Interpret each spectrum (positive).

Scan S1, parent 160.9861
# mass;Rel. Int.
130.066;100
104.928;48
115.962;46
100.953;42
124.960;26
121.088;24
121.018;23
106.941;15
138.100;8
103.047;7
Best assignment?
Reads as inorganic or metal-containing ion. A better scan would help confirm this. Retention time: 22.5 min.

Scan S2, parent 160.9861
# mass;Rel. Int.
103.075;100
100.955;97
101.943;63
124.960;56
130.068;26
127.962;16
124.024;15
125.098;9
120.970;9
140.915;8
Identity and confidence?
Reads as inorganic or metal-containing ion. Retention time: 22.6 min.

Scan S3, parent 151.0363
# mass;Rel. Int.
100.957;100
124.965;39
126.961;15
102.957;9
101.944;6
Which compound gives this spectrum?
Reads as inorganic or metal-containing ion. Retention time: 22.6 min.

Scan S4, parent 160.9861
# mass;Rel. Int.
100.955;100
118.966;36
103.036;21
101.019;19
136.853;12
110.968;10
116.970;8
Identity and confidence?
Reads as inorganic or metal-containing ion. Retention time: 22.7 min.

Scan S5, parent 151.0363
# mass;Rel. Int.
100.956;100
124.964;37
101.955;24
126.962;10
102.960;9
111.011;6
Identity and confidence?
Reads as inorganic or metal-containing ion. Retention time: 22.7 min.

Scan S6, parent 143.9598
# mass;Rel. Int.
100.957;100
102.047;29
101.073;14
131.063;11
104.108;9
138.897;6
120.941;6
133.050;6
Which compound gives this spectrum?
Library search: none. No confident formula. Retention time: 22.7 min.

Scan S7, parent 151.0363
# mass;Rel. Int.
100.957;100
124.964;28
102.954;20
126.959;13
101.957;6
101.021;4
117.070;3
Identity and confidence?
Reads as inorganic or metal-containing ion. Retention time: 22.8 min.

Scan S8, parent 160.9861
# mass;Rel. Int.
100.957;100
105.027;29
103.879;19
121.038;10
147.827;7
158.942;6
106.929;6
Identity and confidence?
Reads as inorganic or metal-containing ion. Retention time: 23.0 min.

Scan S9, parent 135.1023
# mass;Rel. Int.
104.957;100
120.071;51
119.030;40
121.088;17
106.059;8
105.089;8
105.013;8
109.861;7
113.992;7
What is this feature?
Best ion formula, uncertain: C6H15O3+. Some main peaks are unassigned, so the spectrum may be mixed. Retention time: 23.0 min.

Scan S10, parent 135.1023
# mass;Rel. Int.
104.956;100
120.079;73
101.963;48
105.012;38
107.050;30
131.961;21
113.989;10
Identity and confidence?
Best ion formula, uncertain: C6H15O3+. Some main peaks are unassigned, so the spectrum may be mixed. Retention time: 23.1 min.

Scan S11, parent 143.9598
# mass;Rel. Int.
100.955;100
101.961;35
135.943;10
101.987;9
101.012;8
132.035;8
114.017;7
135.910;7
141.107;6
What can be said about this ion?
Reads as inorganic or metal-containing ion. Retention time: 23.3 min.

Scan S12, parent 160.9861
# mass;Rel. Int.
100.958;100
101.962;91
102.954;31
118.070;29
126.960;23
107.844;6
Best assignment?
Reads as inorganic or metal-containing ion. Retention time: 23.4 min.

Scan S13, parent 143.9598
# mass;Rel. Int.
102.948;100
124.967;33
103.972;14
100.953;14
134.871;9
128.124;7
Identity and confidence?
Reads as inorganic or metal-containing ion. Retention time: 23.4 min.

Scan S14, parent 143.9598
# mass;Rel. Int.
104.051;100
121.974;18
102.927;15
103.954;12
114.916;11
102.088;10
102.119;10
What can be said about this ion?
Reads as inorganic or metal-containing ion. A better scan would help confirm this. Retention time: 23.7 min.

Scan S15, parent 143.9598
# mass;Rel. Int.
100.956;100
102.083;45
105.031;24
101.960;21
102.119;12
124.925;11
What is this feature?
Reads as inorganic or metal-containing ion. Retention time: 23.8 min.

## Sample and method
MS platform: 6530 QTOF/MS
Run type: blank
Data set: sildenafil citrate in vitro metabolism data at human, rat, mouse, monkey, dog microsome
Keywords: sildenafil, liver microsome, metabolite, metabolism
